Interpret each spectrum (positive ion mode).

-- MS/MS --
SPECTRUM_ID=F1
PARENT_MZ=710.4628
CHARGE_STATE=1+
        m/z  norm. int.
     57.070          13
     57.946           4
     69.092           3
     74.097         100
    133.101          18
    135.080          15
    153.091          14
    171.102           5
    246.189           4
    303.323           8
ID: Formula candidates: C42H64NO8+ (76% of fragment height). If right, neutral C42H63NO8, [M+H]+. Under C42H64NO8+: fragment formulas: 171.102 C9H15O3+, 153.091 C9H13O2+, 135.080 C9H11O+, 133.101 C10H13+, 74.097 C4H12N+, 57.070 C4H9+. It comes off at 382 s.

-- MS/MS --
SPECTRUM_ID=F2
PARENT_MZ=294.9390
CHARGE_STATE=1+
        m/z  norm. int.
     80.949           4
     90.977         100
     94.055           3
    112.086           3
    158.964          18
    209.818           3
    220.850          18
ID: Reads as inorganic or metal-containing ion. Estimated probability 0.80. It comes off at 383 s.

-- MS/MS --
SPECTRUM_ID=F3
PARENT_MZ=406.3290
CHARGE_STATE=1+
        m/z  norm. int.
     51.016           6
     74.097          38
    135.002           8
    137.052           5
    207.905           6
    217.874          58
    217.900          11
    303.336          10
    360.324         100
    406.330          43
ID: Best ion formula, uncertain: C23H45NNaO3+. Estimated probability 0.69. It comes off at 384 s.
Fragment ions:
- 74.097 C4H12N+
- 360.324 C22H43NNaO+ loss of CH2O2
- 406.330 C23H45NNaO3+ (precursor)
Chance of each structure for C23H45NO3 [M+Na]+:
- Serinolamide A, CCCCCCCCCCCCCC=CCCC(=O)N(C)C(CO)COC: 18%
- 11-(dodecanoylamino)undecanoic acid, CCCCCCCCCCCC(=O)NCCCCCCCCCCC(=O)O: 4%
- something else: 78%

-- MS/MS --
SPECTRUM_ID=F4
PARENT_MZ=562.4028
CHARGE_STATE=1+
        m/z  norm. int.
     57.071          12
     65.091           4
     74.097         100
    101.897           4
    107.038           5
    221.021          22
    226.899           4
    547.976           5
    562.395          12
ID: By mass alone: 74.097 C4H12N+, 57.071 C4H9+. It comes off at 384 s.

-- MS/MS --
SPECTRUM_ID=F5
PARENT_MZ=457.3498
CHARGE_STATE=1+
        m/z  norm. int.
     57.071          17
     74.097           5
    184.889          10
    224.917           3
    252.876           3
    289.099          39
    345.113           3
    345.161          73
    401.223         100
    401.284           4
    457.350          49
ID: Best ion formula, uncertain: C24H50NaO6+. Another ion of the same compound would help confirm this. Much of the strong signal is not assigned to this ion. It comes off at 386 s.

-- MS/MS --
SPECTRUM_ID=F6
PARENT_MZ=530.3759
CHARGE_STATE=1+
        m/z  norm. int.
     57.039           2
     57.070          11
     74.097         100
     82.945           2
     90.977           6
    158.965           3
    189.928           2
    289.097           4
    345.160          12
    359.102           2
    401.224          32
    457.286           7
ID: By mass alone: 74.097 C4H12N+, 57.070 C4H9+. It comes off at 387 s.

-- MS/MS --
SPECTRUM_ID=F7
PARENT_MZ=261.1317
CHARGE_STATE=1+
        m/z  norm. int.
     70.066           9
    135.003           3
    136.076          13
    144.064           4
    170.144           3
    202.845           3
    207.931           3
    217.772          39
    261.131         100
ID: By mass alone: 136.076 C8H10NO+, 70.066 C4H8N+. It comes off at 387 s.

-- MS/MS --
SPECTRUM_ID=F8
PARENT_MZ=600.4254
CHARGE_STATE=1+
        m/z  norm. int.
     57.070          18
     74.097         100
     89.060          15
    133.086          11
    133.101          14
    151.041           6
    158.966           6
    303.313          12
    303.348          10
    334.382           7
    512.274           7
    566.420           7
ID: By mass alone: 133.101 C10H13+, 133.086 C6H13O3+, 89.060 C4H9O2+, 74.097 C4H12N+, 57.070 C4H9+. It comes off at 388 s.

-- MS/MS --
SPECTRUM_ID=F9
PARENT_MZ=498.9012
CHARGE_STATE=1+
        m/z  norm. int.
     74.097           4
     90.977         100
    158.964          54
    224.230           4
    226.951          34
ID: Reads as salt cluster ion (C7H3O10F6Na6+). Estimated probability 0.96. It comes off at 388 s.

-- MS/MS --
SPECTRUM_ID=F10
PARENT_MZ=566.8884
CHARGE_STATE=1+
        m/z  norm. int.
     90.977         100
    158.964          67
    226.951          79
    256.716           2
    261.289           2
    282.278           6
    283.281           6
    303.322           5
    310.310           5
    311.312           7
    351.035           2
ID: Reads as inorganic or metal-containing ion. Estimated probability 0.80. It comes off at 392 s.

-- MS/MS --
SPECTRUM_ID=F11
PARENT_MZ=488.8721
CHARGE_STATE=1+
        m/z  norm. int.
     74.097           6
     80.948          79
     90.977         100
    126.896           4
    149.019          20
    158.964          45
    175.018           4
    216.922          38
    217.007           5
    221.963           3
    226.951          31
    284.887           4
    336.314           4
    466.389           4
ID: Reads as inorganic or metal-containing ion. Estimated probability 0.80. It comes off at 393 s.

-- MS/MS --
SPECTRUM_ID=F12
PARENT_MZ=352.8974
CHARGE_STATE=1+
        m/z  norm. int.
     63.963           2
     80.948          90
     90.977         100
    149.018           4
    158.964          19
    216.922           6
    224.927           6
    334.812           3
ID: Reads as inorganic or metal-containing ion. Estimated probability 0.80. It comes off at 393 s.

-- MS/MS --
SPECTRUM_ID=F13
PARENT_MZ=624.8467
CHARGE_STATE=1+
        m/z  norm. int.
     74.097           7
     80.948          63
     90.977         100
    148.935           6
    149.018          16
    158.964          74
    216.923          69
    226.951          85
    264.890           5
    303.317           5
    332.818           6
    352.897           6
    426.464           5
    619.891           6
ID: Reads as inorganic or metal-containing ion. Estimated probability 0.80. It comes off at 393 s.

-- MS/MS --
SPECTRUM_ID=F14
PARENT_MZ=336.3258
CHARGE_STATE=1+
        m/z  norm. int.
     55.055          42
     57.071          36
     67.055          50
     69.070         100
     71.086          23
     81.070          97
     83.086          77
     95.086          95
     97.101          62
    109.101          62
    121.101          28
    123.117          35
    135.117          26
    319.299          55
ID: Tentatively the lipid FA 22:2 amide (C22H41NO, [M+H]+). Estimated probability 0.92. It comes off at 394 s.
Fragment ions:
- 55.055 C4H7+
- 57.071 C4H9+
- 67.055 C5H7+
- 69.070 C5H9+
- 71.086 C5H11+
- 81.070 C6H9+
- 83.086 C6H11+
- 95.086 C7H11+
- 97.101 C7H13+
- 109.101 C8H13+
- 121.101 C9H13+
- 123.117 C9H15+
- 135.117 C10H15+
- 319.299 C22H39O+ loss of NH3

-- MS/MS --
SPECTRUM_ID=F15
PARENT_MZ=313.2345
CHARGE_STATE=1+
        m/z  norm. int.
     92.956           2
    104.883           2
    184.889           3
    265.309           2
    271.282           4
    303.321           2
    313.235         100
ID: Ion formula C16H34NaO4+; adduct and structure open. Another ion of the same compound would help confirm this. It comes off at 395 s.

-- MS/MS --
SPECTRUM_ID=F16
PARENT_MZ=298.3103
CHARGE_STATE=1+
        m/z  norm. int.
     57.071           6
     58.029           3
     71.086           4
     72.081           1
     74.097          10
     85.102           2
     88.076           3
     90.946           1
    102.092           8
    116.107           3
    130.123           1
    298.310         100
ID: [M+H]+ of C19H39NO; a weak lead is N,N-diethylpentadecanamide, CCCCCCCCCCCCCCC(=O)N(CC)CC or something close to it. Estimated probability 0.51. It comes off at 395 s.
Fragment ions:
- 57.071 C4H9+
- 58.029 C2H4NO+
- 71.086 C5H11+
- 72.081 C4H10N+
- 74.097 C4H12N+
- 85.102 C6H13+
- 88.076 C4H10NO+
- 102.092 C5H12NO+
- 116.107 C6H14NO+
- 130.123 C7H16NO+
- 298.310 C19H40NO+ (precursor)
Chance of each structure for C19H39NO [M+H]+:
- N,N-diethylpentadecanamide, CCCCCCCCCCCCCCC(=O)N(CC)CC: 38%
- something else: 62%

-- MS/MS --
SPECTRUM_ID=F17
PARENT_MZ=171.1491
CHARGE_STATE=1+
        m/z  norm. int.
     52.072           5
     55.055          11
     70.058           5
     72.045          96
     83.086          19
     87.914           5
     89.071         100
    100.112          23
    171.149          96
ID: Ion C9H19N2O+, likely [M+H]+ of C9H18N2O; structure open. Estimated probability 0.89. It comes off at 397 s.
Fragment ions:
- 55.055 C4H7+
- 72.045 C3H6NO+ loss of C6H13N
- 83.086 C6H11+ loss of C3H8N2O
- 89.071 C3H9N2O+ loss of C6H10
- 100.112 C6H14N+ loss of C3H5NO
- 171.149 C9H19N2O+ (precursor)
Chance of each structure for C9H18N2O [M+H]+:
- 3-Cyclohexyl-1,1-dimethylurea, CN(C)C(=O)NC1CCCCC1: 28%
- something else: 72%

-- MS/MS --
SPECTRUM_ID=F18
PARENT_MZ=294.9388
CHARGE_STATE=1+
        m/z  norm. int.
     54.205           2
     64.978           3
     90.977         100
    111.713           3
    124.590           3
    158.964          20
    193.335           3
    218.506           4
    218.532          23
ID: Reads as inorganic or metal-containing ion. Estimated probability 0.80. It comes off at 397 s.

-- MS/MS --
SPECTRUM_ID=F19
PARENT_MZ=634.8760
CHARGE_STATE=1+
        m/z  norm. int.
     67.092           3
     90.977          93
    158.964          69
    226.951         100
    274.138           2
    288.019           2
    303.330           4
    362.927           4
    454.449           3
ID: Reads as inorganic or metal-containing ion. Estimated probability 0.80. It comes off at 398 s.

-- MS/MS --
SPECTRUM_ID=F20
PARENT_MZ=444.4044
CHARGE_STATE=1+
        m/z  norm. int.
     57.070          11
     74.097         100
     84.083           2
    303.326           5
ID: Ion formula C26H54NO4+; adduct and structure open. This scan alone may not settle the call. Estimated probability 0.92. It comes off at 402 s.
Fragment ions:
- 57.070 C4H9+
- 74.097 C4H12N+
Chance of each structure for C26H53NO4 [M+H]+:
- (1-hydroxy-3-octadecoxypropan-2-yl) N-butylcarbamate, CCCCCCCCCCCCCCCCCCOCC(CO)OC(=O)NCCCC: 19%
- something else: 81%

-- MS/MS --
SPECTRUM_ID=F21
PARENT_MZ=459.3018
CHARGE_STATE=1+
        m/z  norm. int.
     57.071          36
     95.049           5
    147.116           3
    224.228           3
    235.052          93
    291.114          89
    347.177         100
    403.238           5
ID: Ion C28H44O3P+, likely [M+H]+ of C28H43O3P; structure open. Likely class: Benzene and substituted derivatives. Estimated probability 0.89. It comes off at 405 s.
Fragment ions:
- 57.071 C4H9+
- 235.052 C12H12O3P+
- 291.114 C16H20O3P+
- 347.177 C20H28O3P+
Chance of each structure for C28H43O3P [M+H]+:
- bis(2,4-ditert-butylphenyl) hydrogen phosphite, CC(C)(C)c1ccc(OP(O)Oc2ccc(C(C)(C)C)cc2C(C)(C)C)c(C(C)(C)C)c1: 49%
- bis(3,5-ditert-butylphenyl) hydrogen phosphite, CC(C)(C)c1cc(OP(O)Oc2cc(C(C)(C)C)cc(C(C)(C)C)c2)cc(C(C)(C)C)c1: 3%
- bis(3,4-ditert-butylphenyl) hydrogen phosphite, CC(C)(C)c1ccc(OP(O)Oc2ccc(C(C)(C)C)c(C(C)(C)C)c2)cc1C(C)(C)C: 3%
- something else: 45%

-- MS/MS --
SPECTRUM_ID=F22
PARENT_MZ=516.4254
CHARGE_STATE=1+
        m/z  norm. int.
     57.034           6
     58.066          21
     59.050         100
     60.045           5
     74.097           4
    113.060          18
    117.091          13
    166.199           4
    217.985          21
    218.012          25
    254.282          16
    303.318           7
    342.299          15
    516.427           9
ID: Formula candidates: C29H58NO6+ (57% of fragment height). Under C29H58NO6+: fragments: 117.091 C6H13O2+, 113.060 C6H9O2+, 59.050 C3H7O+, 57.034 C3H5O+. It comes off at 406 s.

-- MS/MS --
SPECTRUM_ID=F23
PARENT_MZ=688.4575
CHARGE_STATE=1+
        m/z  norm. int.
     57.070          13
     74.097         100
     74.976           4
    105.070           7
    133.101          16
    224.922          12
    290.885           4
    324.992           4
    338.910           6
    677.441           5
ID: By mass alone: 133.101 C10H13+, 105.070 C8H9+, 74.097 C4H12N+, 57.070 C4H9+. It comes off at 406 s.

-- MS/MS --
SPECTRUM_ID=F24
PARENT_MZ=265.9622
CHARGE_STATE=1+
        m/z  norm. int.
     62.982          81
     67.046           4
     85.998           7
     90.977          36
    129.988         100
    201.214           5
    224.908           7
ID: Reads as inorganic or metal-containing ion. Estimated probability 0.80. It comes off at 409 s.

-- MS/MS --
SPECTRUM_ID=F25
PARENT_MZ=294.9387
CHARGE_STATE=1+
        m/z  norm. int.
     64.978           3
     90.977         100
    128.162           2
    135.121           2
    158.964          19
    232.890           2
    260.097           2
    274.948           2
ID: Reads as inorganic or metal-containing ion. Estimated probability 0.80. It comes off at 409 s.

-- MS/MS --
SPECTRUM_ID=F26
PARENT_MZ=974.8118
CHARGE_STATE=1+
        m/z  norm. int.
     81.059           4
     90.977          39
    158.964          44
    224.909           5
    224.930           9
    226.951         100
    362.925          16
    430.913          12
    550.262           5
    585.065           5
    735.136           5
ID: Reads as salt cluster ion (C14H10O24F6Na13+). Estimated probability 0.88. It comes off at 410 s.

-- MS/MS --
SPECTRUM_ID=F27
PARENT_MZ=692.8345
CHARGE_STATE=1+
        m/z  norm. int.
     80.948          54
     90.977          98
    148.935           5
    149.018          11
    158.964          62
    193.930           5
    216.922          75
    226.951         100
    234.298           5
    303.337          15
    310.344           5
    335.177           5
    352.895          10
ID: Reads as inorganic or metal-containing ion. Estimated probability 0.80. It comes off at 410 s.

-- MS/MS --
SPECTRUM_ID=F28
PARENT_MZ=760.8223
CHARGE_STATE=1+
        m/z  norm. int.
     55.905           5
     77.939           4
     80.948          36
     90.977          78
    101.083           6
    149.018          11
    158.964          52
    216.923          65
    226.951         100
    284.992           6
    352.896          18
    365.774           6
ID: Reads as salt cluster ion (C10H10O20ClNa12+). Estimated probability 0.74. It comes off at 411 s.

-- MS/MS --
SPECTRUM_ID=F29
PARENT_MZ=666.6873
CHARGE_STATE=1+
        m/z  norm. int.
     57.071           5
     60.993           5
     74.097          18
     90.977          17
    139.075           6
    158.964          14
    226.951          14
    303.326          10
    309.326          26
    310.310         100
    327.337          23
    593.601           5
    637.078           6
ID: Formula candidates: C42H88N3O2+ (53% of fragment height). By mass alone: 74.097 C4H12N+. It comes off at 411 s.

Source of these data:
Sample origin: Escherichia coli
MS platform: Q Exactive HF
Study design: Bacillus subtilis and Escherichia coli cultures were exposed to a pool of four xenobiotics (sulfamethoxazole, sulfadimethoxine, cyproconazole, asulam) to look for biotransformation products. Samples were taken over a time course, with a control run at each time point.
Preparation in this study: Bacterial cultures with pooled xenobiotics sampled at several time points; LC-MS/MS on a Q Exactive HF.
This injection: method: Q Exactive HF; time: time point 2
Data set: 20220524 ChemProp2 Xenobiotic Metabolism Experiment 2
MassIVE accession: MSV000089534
